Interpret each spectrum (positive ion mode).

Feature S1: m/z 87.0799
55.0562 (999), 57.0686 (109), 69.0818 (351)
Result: Best ion formula, uncertain: C5H11O+. This scan alone may not settle the call. Much of the strong signal is not assigned to this ion. RT = 13.8 min

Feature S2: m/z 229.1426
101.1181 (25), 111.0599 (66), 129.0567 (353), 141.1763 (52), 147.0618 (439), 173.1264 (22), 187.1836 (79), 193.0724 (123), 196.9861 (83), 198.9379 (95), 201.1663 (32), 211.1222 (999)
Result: Ion formula C12H21O4+; adduct and structure open. This scan alone may not settle the call. Much of the strong signal is not assigned to this ion. RT = 13.8 min

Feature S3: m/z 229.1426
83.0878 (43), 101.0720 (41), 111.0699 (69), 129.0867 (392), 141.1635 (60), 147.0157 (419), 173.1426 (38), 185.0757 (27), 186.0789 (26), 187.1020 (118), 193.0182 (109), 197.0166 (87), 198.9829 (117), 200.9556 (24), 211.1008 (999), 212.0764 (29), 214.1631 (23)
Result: Best ion formula, uncertain: C12H21O4+. This scan alone may not settle the call. Much of the strong signal is not assigned to this ion. RT = 13.8 min

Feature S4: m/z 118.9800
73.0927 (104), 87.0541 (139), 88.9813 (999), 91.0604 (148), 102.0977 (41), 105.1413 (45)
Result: Reads as inorganic or metal-containing ion. This scan alone may not settle the call. Estimated probability 0.78. RT = 13.8 min

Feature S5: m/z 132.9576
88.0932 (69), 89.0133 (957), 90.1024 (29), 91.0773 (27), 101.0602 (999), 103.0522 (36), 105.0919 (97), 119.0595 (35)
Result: Reads as inorganic or metal-containing ion. This scan alone may not settle the call. Estimated probability 0.64. RT = 13.8 min

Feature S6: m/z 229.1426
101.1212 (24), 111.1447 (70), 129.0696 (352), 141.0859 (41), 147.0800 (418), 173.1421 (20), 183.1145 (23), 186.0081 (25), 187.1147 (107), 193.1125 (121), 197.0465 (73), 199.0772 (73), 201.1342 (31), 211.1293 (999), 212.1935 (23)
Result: Best ion formula, uncertain: C12H21O4+. This scan alone may not settle the call. RT = 13.8 min

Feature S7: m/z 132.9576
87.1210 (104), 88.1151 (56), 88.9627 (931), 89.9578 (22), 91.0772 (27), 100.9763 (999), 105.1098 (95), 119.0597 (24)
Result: Reads as inorganic or metal-containing ion. This scan alone may not settle the call. Estimated probability 0.68. RT = 13.8 min

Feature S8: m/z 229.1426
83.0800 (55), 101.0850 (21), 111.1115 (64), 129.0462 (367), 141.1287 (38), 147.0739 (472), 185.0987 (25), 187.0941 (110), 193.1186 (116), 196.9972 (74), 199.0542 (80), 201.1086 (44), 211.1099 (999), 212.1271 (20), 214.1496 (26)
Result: Best ion formula, uncertain: C12H21O4+. This scan alone may not settle the call. Much of the strong signal is not assigned to this ion. RT = 13.8 min

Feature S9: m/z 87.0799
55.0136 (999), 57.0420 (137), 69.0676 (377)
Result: Best ion formula, uncertain: C5H11O+. This scan alone may not settle the call. Much of the strong signal is not assigned to this ion. RT = 13.8 min

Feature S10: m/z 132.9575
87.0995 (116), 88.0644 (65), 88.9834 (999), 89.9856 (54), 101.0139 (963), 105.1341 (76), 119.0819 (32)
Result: Reads as inorganic or metal-containing ion. This scan alone may not settle the call. Estimated probability 0.67. RT = 13.8 min

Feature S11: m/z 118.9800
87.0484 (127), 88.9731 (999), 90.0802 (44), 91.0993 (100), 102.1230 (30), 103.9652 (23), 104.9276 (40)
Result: Reads as inorganic or metal-containing ion. This scan alone may not settle the call. Estimated probability 0.78. RT = 13.9 min

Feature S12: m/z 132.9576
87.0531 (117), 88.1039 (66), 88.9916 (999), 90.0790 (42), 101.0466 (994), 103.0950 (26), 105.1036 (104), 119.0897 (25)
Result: Reads as inorganic or metal-containing ion. This scan alone may not settle the call. Estimated probability 0.76. RT = 13.9 min

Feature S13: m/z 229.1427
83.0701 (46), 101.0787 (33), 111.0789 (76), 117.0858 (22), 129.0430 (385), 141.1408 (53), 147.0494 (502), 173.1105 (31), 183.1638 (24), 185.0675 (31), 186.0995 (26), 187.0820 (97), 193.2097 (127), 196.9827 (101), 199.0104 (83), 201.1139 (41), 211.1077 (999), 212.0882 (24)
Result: Best ion formula, uncertain: C12H21O4+. This scan alone may not settle the call. Much of the strong signal is not assigned to this ion. RT = 13.9 min

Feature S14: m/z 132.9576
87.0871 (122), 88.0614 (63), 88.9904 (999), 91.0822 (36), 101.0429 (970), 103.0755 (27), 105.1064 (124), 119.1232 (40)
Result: Reads as inorganic or metal-containing ion. This scan alone may not settle the call. Estimated probability 0.75. RT = 13.9 min

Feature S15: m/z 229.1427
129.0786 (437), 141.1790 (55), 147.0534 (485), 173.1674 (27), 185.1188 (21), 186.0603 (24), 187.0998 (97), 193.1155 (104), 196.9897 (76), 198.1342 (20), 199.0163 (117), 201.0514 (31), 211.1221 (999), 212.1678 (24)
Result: Best ion formula, uncertain: C12H21O4+. This scan alone may not settle the call. Much of the strong signal is not assigned to this ion. RT = 13.9 min

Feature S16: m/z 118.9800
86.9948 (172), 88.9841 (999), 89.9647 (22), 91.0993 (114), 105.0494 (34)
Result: Reads as inorganic or metal-containing ion. This scan alone may not settle the call. Estimated probability 0.78. RT = 13.9 min

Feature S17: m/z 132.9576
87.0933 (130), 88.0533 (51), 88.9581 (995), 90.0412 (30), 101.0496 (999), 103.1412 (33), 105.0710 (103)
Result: Reads as inorganic or metal-containing ion. This scan alone may not settle the call. Estimated probability 0.74. RT = 13.9 min

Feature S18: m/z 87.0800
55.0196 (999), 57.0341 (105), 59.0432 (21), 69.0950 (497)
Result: Best ion formula, uncertain: C5H11O+. This scan alone may not settle the call. Much of the strong signal is not assigned to this ion. RT = 13.9 min

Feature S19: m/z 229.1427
83.1194 (50), 101.1082 (40), 111.1158 (64, C8H15+), 129.1434 (400), 141.0825 (49), 147.0652 (436, C6H11O4+ (loss of C6H10)), 173.0677 (22), 187.2086 (77), 193.1153 (114), 197.1037 (90), 198.9620 (102), 201.0492 (32), 211.1312 (999, C12H19O3+ (loss of H2O))
Result: Best ion formula, uncertain: C12H21O4+. This scan alone may not settle the call. Estimated probability 0.85. RT = 13.9 min

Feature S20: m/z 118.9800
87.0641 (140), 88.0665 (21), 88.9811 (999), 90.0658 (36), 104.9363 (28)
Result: Reads as inorganic or metal-containing ion. This scan alone may not settle the call. Estimated probability 0.78. RT = 13.9 min

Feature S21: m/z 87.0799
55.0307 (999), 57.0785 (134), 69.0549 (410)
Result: Best ion formula, uncertain: C5H11O+. This scan alone may not settle the call. Much of the strong signal is not assigned to this ion. RT = 13.9 min

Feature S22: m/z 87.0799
55.0533 (999, C4H7+ (loss of CH4O)), 57.0525 (135), 59.0728 (27), 69.0602 (460)
Result: Best ion formula, uncertain: C5H11O+. This scan alone may not settle the call. Estimated probability 0.83. RT = 13.9 min.
Possible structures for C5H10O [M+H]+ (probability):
  Isovaleraldehyde, CC(C)CC=O 0.23
  2-methylbutanal, CCC(C)C=O 0.03
  3-Pentanone, CCC(=O)CC 0.03
  not listed 0.71

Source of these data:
Species: Homo sapiens
Instrument: LTQ Orbitrap Velos (Thermo Scientific)
Study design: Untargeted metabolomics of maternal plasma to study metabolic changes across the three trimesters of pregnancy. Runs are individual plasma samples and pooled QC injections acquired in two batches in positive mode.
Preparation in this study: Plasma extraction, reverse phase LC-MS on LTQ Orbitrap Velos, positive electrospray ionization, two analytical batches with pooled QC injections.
Sample metadata: material: maternal plasma
Title: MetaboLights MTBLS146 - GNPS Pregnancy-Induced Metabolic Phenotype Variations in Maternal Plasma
Keywords: Homo sapiens
Repository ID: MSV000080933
